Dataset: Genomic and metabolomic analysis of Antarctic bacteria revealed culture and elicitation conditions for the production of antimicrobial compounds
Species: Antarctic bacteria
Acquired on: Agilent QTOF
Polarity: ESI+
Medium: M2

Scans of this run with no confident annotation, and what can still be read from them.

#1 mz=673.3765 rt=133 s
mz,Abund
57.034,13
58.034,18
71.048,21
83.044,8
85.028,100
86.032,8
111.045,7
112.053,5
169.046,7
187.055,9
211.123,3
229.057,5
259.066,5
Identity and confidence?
Small ions: 111.045 C6H7O2+, 57.034 C3H5O+. No formula scored well. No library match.

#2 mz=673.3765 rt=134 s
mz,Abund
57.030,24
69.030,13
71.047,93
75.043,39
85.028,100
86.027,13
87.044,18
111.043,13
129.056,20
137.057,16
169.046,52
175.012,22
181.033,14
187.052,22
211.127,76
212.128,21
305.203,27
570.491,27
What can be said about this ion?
Small ions: 87.044 C4H7O2+, 75.043 C3H7O2+. No formula scored well. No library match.

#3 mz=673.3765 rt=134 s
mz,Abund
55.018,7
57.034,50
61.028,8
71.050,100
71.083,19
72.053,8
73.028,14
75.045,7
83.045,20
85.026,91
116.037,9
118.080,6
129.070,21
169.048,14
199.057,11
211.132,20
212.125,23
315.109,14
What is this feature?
Small ions: 129.070 C10H9+, 75.045 C3H7O2+, 73.028 C3H5O2+, 61.028 C2H5O2+, 57.034 C3H5O+, 55.018 C3H3O+. No formula scored well. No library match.

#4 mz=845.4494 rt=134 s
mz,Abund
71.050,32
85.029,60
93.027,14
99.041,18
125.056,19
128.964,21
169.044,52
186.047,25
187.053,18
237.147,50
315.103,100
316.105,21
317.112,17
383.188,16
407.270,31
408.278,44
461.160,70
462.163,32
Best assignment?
Small ions: 85.029 C4H5O2+, 71.050 C4H7O+. No formula scored well. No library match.

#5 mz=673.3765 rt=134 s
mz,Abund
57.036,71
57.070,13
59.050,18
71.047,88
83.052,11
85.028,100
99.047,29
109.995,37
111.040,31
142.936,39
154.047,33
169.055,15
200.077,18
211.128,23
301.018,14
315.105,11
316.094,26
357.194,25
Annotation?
Small ions: 85.028 C4H5O2+, 59.050 C3H7O+, 57.070 C4H9+. No formula scored well. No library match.

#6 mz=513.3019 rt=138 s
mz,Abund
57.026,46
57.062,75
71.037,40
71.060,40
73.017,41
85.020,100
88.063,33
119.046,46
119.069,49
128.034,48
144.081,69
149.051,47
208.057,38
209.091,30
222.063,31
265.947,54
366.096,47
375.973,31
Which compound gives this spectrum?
Small ions: 144.081 C10H10N+, 119.069 C5H11O3+, 71.060 C3H7N2+. No formula scored well. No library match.

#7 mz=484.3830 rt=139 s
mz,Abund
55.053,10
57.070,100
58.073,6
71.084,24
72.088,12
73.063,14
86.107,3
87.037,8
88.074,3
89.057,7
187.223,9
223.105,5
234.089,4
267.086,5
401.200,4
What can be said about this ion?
Ion C24H54NO8+, likely [M+NH4]+ of C24H50O8; structure open. Likely class: Organooxygen compounds. This scan alone may not settle the call. Estimated probability 0.89.
Peak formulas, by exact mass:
- 73.063: C4H9O+
- 57.070: C4H9+
- 55.053: C4H7+
Ranked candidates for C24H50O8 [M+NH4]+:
- CCCCCCCCCCOCCOCCOCCOCCOCCOCCOCCO 39%
- none of these 61%

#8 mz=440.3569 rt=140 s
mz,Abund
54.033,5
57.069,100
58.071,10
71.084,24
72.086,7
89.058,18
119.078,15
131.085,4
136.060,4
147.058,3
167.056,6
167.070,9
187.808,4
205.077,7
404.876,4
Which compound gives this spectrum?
Ion C22H50NO7+, likely [M+NH4]+ of C22H46O7; structure open. Likely class: Organooxygen compounds. Estimated probability 0.80.
Peak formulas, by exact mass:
- 167.070: C9H11O3+
- 167.056: C5H11O6+
- 89.058: C4H9O2+
- 71.084: C5H11+
- 57.069: C4H9+
Ranked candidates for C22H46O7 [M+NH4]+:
- CCCCCCCCCCOCCOCCOCCOCCOCCOCCO 50%
- none of these 50%

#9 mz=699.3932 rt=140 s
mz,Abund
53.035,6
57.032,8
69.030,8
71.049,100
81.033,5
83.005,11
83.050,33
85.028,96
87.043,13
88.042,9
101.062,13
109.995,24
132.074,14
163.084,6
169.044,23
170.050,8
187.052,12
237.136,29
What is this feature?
Small ions: 87.043 C4H7O2+, 85.028 C4H5O2+, 57.032 C3H5O+. No formula scored well. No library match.

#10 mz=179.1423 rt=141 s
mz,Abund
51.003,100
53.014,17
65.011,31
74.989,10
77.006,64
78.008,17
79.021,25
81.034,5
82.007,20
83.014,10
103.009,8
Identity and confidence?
Ion formula C12H19O+; adduct and structure open. This scan alone may not settle the call. Much of the strong signal is not assigned to this ion.

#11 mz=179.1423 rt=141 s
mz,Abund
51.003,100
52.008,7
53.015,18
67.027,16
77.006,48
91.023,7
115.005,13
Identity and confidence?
Ion formula C12H19O+; adduct and structure open. This scan alone may not settle the call. Much of the strong signal is not assigned to this ion.

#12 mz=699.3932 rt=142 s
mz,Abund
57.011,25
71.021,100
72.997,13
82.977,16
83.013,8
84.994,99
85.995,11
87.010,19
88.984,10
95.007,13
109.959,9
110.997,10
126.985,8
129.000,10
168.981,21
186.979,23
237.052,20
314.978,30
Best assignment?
Small ions: 83.013 C4H3O2+. No formula scored well. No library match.

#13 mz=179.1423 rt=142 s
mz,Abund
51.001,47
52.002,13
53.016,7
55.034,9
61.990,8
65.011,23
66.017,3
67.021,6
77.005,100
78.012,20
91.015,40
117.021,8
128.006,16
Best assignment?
Ion formula C12H19O+; adduct and structure open. This scan alone may not settle the call. Much of the strong signal is not assigned to this ion.

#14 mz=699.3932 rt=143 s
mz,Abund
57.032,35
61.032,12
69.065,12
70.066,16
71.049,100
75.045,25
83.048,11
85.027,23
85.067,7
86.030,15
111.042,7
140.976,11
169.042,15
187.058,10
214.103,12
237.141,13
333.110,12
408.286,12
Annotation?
Small ions: 75.045 C3H7O2+, 70.066 C4H8N+, 57.032 C3H5O+. Often a marker: 70.066 (proline immonium); isomers are possible. No formula scored well. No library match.

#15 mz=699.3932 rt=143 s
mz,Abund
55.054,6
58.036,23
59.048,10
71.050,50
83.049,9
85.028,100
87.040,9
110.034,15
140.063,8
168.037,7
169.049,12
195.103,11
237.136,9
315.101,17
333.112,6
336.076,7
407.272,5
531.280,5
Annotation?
Small ions: 71.050 C4H7O+, 59.048 C3H7O+, 55.054 C4H7+. No formula scored well. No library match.

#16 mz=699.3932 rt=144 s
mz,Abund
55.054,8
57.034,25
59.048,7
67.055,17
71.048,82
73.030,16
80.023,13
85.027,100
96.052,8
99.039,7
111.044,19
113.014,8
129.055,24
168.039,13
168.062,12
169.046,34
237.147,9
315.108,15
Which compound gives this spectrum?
Small ions: 80.023 C3H2N3+, 67.055 C5H7+, 59.048 C3H7O+, 57.034 C3H5O+, 55.054 C4H7+. No formula scored well. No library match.

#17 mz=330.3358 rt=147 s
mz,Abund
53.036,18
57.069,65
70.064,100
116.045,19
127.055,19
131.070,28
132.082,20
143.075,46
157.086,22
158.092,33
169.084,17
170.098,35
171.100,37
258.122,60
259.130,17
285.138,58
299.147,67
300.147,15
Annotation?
Best ion formula, uncertain: C20H44NO2+. Much of the strong signal is not assigned to this ion.

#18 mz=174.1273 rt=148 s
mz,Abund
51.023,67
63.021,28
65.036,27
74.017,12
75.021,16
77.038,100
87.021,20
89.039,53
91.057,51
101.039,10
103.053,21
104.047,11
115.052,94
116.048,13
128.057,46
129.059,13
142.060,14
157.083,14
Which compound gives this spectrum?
Ion formula C12H16N+; adduct and structure open. This scan alone may not settle the call. Much of the strong signal is not assigned to this ion.

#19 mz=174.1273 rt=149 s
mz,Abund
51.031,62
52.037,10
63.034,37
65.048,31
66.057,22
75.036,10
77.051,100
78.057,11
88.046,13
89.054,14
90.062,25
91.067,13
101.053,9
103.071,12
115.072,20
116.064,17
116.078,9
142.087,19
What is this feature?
Ion formula C12H16N+; adduct and structure open. This scan alone may not settle the call. Much of the strong signal is not assigned to this ion.

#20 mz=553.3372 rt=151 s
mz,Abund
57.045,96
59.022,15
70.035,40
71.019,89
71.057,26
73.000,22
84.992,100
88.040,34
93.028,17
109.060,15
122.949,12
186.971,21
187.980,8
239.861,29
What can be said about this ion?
Best ion formula, uncertain: C28H50NaO9+. This ion alone may not settle the call. Much of the strong signal is not assigned to this ion.

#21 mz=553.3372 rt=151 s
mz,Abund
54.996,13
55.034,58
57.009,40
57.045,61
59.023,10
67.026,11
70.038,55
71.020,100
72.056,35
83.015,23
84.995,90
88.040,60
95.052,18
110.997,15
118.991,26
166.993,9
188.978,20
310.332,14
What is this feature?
Best ion formula, uncertain: C28H50NaO9+. This ion alone may not settle the call. Much of the strong signal is not assigned to this ion.

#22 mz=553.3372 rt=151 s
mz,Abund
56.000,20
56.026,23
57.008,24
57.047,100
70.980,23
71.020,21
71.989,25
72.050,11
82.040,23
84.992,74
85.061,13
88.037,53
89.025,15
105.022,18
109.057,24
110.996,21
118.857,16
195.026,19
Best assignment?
Best ion formula, uncertain: C28H50NaO9+. This ion alone may not settle the call. Much of the strong signal is not assigned to this ion.

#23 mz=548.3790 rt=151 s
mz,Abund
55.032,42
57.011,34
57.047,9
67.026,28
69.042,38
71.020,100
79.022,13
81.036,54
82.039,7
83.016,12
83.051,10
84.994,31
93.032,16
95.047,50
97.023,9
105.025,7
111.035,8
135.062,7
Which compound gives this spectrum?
Best ion formula, uncertain: C28H54NO9+. This scan alone may not settle the call. Much of the strong signal is not assigned to this ion.

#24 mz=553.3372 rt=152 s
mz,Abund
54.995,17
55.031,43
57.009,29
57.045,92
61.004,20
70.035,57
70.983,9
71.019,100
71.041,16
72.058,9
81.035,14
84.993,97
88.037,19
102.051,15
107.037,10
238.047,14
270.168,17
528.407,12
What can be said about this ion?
Best ion formula, uncertain: C28H50NaO9+. This ion alone may not settle the call. Much of the strong signal is not assigned to this ion.

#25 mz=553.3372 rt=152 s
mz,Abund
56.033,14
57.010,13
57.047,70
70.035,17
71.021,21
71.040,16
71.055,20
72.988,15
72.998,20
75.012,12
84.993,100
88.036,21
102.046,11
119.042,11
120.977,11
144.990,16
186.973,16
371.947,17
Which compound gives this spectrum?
Best ion formula, uncertain: C28H50NaO9+. This ion alone may not settle the call. Much of the strong signal is not assigned to this ion.
